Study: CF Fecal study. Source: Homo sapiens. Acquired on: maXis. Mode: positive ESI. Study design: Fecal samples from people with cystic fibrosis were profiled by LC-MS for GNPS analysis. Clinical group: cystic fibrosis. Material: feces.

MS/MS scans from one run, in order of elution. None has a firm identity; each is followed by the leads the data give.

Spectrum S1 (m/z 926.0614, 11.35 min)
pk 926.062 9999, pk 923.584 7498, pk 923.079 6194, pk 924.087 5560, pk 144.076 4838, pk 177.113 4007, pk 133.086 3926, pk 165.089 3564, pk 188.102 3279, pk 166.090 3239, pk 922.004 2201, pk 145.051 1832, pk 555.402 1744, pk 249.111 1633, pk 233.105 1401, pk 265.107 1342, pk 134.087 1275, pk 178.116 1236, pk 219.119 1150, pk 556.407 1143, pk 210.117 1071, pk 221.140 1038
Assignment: Small ions: 144.076 C5H10N3O2+, 133.086 C6H13O3+. Often a marker: 133.086 (polyethylene glycol unit); isomers are possible.

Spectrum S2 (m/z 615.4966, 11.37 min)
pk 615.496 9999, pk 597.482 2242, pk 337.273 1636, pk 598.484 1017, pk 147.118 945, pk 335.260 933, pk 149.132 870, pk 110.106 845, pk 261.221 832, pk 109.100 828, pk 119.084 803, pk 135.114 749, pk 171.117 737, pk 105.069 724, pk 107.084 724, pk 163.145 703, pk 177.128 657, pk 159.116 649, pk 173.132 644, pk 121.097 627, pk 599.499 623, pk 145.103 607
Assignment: Best ion formula, uncertain: C39H67O5+.

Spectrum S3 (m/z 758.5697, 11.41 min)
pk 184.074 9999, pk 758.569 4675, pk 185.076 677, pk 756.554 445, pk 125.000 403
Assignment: Probably PC 34:2, C42H80NO8P, as [M+H]+.
Assigned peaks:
758.569 C42H81NO8P+ (precursor)
184.074 C12H10NO+
125.000 C2H6O4P+

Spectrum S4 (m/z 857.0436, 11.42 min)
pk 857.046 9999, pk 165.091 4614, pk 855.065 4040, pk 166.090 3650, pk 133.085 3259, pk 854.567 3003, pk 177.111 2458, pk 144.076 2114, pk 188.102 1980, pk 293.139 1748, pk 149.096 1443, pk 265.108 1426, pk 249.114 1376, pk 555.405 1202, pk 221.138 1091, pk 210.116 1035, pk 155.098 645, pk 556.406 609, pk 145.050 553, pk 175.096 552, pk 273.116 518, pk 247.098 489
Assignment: Small ions: 149.096 C10H13O+, 144.076 C5H10N3O2+.

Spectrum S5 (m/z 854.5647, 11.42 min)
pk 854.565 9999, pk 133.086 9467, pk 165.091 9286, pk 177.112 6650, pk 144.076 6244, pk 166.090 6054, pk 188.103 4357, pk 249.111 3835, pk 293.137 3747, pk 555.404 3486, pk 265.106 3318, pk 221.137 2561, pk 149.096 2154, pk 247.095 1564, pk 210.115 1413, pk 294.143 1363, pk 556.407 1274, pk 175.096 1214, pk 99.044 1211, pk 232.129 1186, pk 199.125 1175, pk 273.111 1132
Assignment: Small ions: 149.096 C10H13O+, 144.076 C5H10N3O2+, 99.044 C5H7O2+.

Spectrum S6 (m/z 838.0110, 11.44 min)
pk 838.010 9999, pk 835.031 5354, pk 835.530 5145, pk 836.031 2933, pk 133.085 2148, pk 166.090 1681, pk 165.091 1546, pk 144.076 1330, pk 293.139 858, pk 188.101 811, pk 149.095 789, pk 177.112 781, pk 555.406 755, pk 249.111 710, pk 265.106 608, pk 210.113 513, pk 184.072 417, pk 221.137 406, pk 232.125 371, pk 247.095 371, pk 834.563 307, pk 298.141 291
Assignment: Small ions: 165.091 C10H13O2+, 144.076 C5H10N3O2+.

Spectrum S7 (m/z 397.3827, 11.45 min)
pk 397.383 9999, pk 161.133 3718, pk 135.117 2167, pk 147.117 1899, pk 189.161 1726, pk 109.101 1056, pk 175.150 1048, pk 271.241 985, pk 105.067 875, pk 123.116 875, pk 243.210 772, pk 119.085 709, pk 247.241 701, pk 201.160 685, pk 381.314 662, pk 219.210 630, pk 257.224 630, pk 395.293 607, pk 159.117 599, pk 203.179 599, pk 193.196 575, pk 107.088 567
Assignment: Composition C29H49+; not identified further.
Assigned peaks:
397.383 C29H49+ (precursor)
271.241 C20H31+
247.241 C18H31+
243.210 C18H27+
219.210 C16H27+
203.179 C15H23+
193.196 C14H25+
159.117 C12H15+
147.117 C11H15+
135.117 C10H15+
123.116 C9H15+
119.085 C9H11+
109.101 C8H13+

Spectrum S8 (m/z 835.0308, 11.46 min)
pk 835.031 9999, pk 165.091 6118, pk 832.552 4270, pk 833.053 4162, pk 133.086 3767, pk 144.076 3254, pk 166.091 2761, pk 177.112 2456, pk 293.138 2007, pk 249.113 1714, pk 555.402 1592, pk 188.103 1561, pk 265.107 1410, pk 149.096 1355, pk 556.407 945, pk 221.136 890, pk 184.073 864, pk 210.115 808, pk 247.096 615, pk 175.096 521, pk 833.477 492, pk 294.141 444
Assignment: Small ions: 149.096 C10H13O+, 144.076 C5H10N3O2+.

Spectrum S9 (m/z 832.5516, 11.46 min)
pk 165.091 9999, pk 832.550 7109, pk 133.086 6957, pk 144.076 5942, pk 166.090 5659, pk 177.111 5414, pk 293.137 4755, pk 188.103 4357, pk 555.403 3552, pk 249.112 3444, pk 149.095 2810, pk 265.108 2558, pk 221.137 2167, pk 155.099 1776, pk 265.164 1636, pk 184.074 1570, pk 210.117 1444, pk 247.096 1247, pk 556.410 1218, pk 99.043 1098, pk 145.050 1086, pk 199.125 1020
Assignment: Small ions: 144.076 C5H10N3O2+, 133.086 C6H13O3+. Often a marker: 133.086 (polyethylene glycol unit); isomers are possible.

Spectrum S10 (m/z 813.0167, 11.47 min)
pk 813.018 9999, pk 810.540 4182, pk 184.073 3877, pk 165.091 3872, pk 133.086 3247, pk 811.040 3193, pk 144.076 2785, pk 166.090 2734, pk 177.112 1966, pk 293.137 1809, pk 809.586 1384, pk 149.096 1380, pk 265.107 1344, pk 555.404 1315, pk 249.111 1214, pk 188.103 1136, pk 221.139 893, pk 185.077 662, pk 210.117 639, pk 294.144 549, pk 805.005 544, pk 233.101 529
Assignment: Small ions: 149.096 C10H13O+, 144.076 C5H10N3O2+, 133.086 C6H13O3+. Often a marker: 133.086 (polyethylene glycol unit); isomers are possible.

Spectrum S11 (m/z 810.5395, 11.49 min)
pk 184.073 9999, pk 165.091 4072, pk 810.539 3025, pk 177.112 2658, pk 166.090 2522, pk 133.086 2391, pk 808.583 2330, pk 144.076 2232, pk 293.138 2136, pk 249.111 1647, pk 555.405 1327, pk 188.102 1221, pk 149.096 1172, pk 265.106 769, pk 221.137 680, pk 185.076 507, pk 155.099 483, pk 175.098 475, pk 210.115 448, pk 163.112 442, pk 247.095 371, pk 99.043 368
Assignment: Small ions: 149.096 C10H13O+, 144.076 C5H10N3O2+, 133.086 C6H13O3+. Often a marker: 133.086 (polyethylene glycol unit); isomers are possible.

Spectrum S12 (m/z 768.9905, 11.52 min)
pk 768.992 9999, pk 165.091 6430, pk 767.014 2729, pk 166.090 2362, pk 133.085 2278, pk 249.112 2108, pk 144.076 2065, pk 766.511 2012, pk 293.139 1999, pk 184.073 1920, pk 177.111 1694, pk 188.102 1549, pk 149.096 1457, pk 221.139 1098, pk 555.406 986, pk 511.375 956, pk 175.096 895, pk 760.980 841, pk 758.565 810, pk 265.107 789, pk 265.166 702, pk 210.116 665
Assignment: Small ions: 149.096 C10H13O+, 144.076 C5H10N3O2+.

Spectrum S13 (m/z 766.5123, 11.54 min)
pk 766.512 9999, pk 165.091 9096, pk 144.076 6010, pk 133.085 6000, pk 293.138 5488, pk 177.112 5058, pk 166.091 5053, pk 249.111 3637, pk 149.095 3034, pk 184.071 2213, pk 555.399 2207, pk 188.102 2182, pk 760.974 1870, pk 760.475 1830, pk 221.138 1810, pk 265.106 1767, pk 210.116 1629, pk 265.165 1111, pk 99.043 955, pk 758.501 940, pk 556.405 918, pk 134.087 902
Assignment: Small ions: 144.076 C5H10N3O2+.

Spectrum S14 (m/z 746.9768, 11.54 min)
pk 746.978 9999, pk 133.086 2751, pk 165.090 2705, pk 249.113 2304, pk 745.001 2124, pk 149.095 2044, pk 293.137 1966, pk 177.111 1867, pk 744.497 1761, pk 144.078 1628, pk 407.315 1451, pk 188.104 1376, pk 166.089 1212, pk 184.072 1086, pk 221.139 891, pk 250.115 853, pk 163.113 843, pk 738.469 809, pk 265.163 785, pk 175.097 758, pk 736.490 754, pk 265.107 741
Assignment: Small ions: 133.086 C6H13O3+. Often a marker: 133.086 (polyethylene glycol unit); isomers are possible.

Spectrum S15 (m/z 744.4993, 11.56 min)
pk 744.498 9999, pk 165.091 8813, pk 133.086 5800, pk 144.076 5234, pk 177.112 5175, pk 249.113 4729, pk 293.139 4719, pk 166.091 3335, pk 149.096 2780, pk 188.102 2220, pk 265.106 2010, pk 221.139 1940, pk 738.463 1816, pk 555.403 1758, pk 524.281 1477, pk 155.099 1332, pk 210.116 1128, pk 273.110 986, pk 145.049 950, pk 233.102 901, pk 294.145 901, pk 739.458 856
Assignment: Small ions: 149.096 C10H13O+, 144.076 C5H10N3O2+.

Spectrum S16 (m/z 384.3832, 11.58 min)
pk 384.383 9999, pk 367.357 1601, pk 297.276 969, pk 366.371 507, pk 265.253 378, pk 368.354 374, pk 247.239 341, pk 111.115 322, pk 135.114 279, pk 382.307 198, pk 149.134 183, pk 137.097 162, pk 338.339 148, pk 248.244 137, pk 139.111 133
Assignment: Neutral losses: NH3 to 367.357, H2O to 366.371. Small ions: 137.097 C9H13O+.

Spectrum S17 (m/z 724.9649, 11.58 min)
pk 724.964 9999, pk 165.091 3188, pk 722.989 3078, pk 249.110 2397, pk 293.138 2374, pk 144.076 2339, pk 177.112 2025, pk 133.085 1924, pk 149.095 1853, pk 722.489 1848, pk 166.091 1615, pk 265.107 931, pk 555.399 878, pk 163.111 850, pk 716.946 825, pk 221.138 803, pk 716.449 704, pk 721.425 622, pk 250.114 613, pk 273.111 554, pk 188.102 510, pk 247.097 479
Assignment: Small ions: 144.076 C5H10N3O2+.

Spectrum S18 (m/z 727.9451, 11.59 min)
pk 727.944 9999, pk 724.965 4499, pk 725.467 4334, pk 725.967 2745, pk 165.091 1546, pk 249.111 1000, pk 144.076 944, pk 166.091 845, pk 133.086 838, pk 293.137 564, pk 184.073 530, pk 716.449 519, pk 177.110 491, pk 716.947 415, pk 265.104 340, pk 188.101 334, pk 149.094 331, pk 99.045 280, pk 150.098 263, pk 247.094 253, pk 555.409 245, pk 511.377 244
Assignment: Small ions: 144.076 C5H10N3O2+, 133.086 C6H13O3+. Often a marker: 133.086 (polyethylene glycol unit); isomers are possible.

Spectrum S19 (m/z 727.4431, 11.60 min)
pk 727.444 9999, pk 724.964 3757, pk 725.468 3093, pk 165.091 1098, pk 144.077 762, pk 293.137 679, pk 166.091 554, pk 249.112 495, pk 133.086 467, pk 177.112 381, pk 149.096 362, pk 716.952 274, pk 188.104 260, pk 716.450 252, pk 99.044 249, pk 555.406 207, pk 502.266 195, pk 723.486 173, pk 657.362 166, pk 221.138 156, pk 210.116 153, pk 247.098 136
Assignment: Small ions: 165.091 C10H13O2+, 149.096 C10H13O+, 133.086 C6H13O3+, 99.044 C5H7O2+.

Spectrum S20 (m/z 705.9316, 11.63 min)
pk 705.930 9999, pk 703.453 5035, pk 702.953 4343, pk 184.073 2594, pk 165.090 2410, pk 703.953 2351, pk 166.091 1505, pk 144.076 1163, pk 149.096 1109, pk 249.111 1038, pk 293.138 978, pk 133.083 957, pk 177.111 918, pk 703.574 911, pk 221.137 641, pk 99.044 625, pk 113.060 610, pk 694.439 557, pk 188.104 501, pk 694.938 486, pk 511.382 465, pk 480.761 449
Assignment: Small ions: 144.076 C5H10N3O2+, 113.060 C6H9O2+.

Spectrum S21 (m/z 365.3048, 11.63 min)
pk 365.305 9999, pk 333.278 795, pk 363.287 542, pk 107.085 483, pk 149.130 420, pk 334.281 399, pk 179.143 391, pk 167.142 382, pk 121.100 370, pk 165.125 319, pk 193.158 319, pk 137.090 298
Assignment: Best ion formula, uncertain: C23H41O3+.

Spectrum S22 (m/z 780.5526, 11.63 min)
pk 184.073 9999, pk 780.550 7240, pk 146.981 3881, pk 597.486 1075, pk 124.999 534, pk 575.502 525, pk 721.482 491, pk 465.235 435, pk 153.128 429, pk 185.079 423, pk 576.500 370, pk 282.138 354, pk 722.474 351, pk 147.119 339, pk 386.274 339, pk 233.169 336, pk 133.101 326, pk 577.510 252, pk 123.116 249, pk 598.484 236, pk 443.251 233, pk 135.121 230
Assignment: Best ion formula, uncertain: C42H80NNaO8P+.
Assigned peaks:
780.550 C42H80NNaO8P+ (precursor)
465.235 C23H39NaO6P+
146.981 C2H5NaO4P+
